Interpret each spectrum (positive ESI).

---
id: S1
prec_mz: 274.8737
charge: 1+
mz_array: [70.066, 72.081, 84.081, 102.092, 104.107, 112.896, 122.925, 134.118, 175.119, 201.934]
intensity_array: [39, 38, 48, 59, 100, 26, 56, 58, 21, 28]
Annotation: Small ions: 72.081 C4H10N+, 70.066 C4H8N+. Possible markers: 70.066 (proline immonium). Retention 0.3 min.

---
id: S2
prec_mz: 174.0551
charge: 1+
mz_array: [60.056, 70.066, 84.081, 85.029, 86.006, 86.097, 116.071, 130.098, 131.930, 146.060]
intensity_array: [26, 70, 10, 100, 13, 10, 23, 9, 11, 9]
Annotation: Tentative composition C10H8NO2+. Retention 0.6 min.

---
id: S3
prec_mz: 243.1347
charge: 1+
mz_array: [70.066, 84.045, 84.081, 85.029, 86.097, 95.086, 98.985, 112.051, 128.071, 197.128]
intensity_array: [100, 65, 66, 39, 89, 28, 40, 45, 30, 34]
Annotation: Tentative composition C11H19N2O4+. Estimated probability 0.80. Retention 1.0 min.
Structure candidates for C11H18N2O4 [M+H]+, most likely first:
Pyroglutamylleucine, CC(C)CC(NC(=O)C1CCC(=O)N1)C(=O)O, p=16%
something else, p=84%
Annotated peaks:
197.128 C10H17N2O2+
128.071 C6H10NO2+
95.086 C7H11+
86.097 C5H12N+
85.029 C4H5O2+
84.081 C5H10N+
84.045 C4H6NO+
70.066 C4H8N+

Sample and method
Species: Mus musculus
Acquired on: Q Exactive Plus
Preparation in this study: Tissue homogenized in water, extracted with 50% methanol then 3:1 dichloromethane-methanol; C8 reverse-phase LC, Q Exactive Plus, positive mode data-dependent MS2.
Sample: material: large intestine tissue; health: acute Chagas disease (T. cruzi infected); time: 10 days of treatment; treatment: carnitine; intestine segment position: C
Data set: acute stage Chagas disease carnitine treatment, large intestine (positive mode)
